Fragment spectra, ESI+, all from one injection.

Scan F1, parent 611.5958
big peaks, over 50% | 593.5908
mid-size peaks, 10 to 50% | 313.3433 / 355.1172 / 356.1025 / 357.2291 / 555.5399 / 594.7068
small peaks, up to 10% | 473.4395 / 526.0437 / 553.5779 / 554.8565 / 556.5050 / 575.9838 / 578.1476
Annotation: Best ion formula, uncertain: C39H79O4+. RT 4012 s.

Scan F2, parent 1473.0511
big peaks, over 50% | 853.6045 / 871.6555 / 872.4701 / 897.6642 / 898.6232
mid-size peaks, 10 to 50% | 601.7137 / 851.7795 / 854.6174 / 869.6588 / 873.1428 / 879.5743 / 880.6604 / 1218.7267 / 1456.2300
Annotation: Best ion formula, uncertain: C81H152NO17P2+. This scan alone may not settle the call. Some main peaks are unassigned, so the spectrum may be mixed. RT 4010 s.

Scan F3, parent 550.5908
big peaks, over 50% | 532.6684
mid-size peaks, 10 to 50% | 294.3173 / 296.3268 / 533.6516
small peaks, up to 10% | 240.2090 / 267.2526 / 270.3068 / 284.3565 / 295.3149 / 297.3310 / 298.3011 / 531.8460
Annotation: Likely inorganic or metal-containing ion. Estimated probability 0.80. RT 4014 s.

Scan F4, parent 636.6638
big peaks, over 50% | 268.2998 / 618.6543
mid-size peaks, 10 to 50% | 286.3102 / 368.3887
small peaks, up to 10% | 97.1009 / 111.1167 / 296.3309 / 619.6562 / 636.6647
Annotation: Tentatively N-[(2S,3R)-3-hydroxyoctadecan-2-yl]tetracosanamide, CCCCCCCCCCCCCCCCCCCCCCCC(=O)NC(C)C(O)CCCCCCCCCCCCCCC or a related isomer (C42H85NO2, [M+H]+). Estimated probability 0.53. RT 4014 s.
Ranked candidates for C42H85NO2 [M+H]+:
N-[(2S,3R)-3-hydroxyoctadecan-2-yl]tetracosanamide, CCCCCCCCCCCCCCCCCCCCCCCC(=O)NC(C)C(O)CCCCCCCCCCCCCCC, p=53%
N-(1-hydroxyoctadecan-2-yl)tetracosanamide, CCCCCCCCCCCCCCCCCCCCCCCC(=O)NC(CO)CCCCCCCCCCCCCCCC, p=5%
something else, p=42%
Assigned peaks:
268.2998 C18H38N+
286.3102 C18H40NO+
368.3887 C24H50NO+
618.6543 C42H84NO+
636.6647 C42H86NO2+ precursor

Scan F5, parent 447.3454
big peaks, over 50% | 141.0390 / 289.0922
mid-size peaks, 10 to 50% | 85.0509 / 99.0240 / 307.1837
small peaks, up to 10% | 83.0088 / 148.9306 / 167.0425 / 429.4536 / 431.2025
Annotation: Best ion formula, uncertain: C28H47O4+. This scan alone may not settle the call. Some main peaks are unassigned, so the spectrum may be mixed. RT 4010 s.

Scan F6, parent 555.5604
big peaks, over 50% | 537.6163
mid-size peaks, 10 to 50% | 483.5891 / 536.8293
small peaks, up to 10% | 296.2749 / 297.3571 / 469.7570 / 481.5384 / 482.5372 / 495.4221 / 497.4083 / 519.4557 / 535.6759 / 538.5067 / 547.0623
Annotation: Likely inorganic or metal-containing ion. Estimated probability 0.65. RT 4050 s.

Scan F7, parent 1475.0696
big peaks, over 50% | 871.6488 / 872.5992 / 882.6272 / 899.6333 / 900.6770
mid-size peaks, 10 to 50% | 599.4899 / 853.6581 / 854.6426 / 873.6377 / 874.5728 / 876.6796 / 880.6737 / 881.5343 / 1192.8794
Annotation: Best ion formula, uncertain: C81H154NO17P2+. This scan alone may not settle the call. Some main peaks are unassigned, so the spectrum may be mixed. RT 4057 s.

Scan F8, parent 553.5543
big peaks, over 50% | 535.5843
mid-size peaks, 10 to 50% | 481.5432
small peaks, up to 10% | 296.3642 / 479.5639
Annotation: Likely inorganic or metal-containing ion. Estimated probability 0.80. RT 4044 s.

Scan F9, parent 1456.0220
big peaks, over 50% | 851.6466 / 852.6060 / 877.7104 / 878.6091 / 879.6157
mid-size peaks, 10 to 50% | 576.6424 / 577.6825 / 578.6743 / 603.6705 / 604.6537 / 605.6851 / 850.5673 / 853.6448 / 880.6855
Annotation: Best ion formula, uncertain: C81H149O17P2+. Another ion of the same compound would help confirm this. Some main peaks are unassigned, so the spectrum may be mixed. RT 4022 s.

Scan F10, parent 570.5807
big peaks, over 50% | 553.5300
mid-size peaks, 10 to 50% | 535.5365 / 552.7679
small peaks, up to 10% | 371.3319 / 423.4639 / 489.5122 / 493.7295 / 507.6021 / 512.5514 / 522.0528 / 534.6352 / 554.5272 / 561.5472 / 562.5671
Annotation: Best ion formula, uncertain: C36H76NO3+. This scan alone may not settle the call. Some main peaks are unassigned, so the spectrum may be mixed. RT 4044 s.

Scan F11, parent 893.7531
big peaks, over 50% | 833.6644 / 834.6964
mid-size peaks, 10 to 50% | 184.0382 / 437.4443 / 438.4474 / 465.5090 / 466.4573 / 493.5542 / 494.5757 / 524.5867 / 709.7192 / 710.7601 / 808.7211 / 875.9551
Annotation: Best ion formula, uncertain: C53H101N2O8+. Another ion of the same compound would help confirm this. RT 4018 s.

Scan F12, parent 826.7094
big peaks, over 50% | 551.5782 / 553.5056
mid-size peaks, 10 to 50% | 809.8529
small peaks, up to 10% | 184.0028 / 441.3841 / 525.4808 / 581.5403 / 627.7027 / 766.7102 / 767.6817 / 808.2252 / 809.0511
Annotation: Composition C49H96NO8+; not identified further. This scan alone may not settle the call. RT 4013 s.

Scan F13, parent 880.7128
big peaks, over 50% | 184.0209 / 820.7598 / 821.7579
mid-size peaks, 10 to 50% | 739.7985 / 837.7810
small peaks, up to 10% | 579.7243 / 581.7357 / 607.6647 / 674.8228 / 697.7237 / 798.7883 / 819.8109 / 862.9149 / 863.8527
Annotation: Best ion formula, uncertain: C50H100NNaO7P+. Another ion of the same compound would help confirm this. Some main peaks are unassigned, so the spectrum may be mixed. RT 4061 s.

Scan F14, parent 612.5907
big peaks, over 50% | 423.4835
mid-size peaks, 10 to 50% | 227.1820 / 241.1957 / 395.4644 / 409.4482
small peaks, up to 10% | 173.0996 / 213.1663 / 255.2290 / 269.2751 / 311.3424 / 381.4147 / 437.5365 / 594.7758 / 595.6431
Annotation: Best ion formula, uncertain: C38H78NO4+. RT 4074 s.

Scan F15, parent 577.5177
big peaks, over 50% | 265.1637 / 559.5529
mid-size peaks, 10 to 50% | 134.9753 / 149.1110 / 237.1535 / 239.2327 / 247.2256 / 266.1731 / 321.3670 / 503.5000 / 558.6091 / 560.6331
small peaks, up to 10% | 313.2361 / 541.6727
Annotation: Composition C37H69O4+; not identified further. This scan alone may not settle the call. Some main peaks are unassigned, so the spectrum may be mixed. RT 4026 s.

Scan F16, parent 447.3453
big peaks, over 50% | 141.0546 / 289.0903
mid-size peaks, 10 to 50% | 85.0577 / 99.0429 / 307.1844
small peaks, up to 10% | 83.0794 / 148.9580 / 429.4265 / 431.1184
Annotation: Best ion formula, uncertain: C28H47O4+. This scan alone may not settle the call. Some main peaks are unassigned, so the spectrum may be mixed. RT 4073 s.

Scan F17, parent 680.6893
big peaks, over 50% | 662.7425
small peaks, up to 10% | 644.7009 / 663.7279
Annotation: Composition C44H90NO3+; not identified further. This scan alone may not settle the call. Some main peaks are unassigned, so the spectrum may be mixed. RT 4051 s.

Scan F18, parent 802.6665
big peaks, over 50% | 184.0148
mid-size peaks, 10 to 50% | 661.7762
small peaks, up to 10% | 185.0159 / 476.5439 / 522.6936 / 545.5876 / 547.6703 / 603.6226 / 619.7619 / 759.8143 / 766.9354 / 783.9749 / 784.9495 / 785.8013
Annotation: Likely the lipid PC O-38:1 (C46H92NO7P, [M+H]+). This scan alone may not settle the call. Estimated probability 0.79. RT 4066 s.
Assigned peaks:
184.0148 C7H7NO3P+

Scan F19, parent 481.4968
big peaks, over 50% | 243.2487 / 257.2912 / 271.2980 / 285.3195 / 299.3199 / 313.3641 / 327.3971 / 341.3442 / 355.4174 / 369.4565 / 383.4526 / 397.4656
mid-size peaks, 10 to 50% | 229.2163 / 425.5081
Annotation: Best ion formula, uncertain: C32H65O2+. This scan alone may not settle the call. Some main peaks are unassigned, so the spectrum may be mixed. RT 4043 s.

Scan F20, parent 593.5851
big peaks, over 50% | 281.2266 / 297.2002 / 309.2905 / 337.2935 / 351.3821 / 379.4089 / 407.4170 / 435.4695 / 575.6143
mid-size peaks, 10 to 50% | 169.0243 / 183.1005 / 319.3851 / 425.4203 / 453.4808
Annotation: Best ion formula, uncertain: C39H77O3+. This scan alone may not settle the call. Some main peaks are unassigned, so the spectrum may be mixed. RT 4011 s.

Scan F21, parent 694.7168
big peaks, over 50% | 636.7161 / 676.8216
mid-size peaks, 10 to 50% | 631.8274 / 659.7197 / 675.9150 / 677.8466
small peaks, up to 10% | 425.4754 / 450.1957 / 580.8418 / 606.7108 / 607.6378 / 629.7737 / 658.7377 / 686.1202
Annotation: Likely inorganic or metal-containing ion. Estimated probability 0.65. RT 4017 s.

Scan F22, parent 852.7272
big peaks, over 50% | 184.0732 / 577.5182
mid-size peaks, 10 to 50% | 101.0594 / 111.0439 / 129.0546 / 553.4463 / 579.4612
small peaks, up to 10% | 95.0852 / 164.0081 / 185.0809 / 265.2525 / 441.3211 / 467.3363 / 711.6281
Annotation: Low-mass fragments fit 129.0546 C6H9O3+, 111.0439 C6H7O2+, 101.0594 C5H9O2+, 95.0852 C7H11+. RT 4016 s.

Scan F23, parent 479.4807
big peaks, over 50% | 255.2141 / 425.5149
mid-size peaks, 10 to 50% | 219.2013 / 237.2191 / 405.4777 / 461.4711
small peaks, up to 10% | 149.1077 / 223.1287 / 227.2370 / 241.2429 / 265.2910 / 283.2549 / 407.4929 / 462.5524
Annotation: Best ion formula, uncertain: C32H63O2+. This scan alone may not settle the call. Some main peaks are unassigned, so the spectrum may be mixed. RT 4034 s.

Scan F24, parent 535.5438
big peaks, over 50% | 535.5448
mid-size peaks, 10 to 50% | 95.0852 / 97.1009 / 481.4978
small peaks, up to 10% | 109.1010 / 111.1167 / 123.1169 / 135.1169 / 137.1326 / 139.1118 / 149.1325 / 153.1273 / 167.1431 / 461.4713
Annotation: Likely inorganic or metal-containing ion. This scan alone may not settle the call. Estimated probability 0.77. RT 4042 s.

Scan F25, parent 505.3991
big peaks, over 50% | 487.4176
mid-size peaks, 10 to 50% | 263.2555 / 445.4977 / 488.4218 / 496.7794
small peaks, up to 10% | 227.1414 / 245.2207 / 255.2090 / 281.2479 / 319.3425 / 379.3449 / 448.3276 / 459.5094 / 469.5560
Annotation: Best ion formula, uncertain: C30H53N2O4+. This scan alone may not settle the call. Some main peaks are unassigned, so the spectrum may be mixed. RT 4070 s.

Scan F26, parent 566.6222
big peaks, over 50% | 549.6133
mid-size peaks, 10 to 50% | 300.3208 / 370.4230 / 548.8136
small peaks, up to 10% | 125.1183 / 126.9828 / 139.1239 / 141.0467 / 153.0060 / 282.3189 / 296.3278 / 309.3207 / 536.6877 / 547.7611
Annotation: Best ion formula, uncertain: C38H80NO+. This scan alone may not settle the call. Some main peaks are unassigned, so the spectrum may be mixed. RT 4062 s.

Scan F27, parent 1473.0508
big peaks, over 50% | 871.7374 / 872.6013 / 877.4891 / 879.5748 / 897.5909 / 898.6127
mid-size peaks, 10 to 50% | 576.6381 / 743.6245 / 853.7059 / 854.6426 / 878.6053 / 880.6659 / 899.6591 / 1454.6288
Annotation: Best ion formula, uncertain: C81H152NO17P2+. Some main peaks are unassigned, so the spectrum may be mixed. RT 4077 s.

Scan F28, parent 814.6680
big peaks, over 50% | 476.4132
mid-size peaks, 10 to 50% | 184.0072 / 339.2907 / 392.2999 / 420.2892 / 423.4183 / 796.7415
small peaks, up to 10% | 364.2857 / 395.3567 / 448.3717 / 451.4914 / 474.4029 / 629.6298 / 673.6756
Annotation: Composition C47H93NO7P+; not identified further. Likely class: Glycerophospholipids. This scan alone may not settle the call. Estimated probability 0.94. RT 4041 s.
Assigned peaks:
339.2907 C24H37N+•
364.2857 C22H38NO3+
423.4183 C28H55O2+

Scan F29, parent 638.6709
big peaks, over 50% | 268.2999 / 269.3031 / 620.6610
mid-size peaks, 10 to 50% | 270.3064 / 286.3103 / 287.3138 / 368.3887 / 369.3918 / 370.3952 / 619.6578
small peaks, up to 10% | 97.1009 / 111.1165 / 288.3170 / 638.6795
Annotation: Best ion formula, uncertain: C42H86NO2+. The selected precursor is its M+2 isotope peak. RT 4018 s.

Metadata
Sample origin: Homo sapiens
Instrument: LTQ Orbitrap Velos
Study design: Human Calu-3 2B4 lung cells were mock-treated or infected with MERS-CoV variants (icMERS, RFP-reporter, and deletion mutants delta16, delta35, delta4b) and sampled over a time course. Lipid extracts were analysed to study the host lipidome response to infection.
Run details: treatment: MERS-CoV delta35 mutant infection; method: lipidomics, positive mode; material: Calu-3 2B4 cells; time: 7 hours
Project: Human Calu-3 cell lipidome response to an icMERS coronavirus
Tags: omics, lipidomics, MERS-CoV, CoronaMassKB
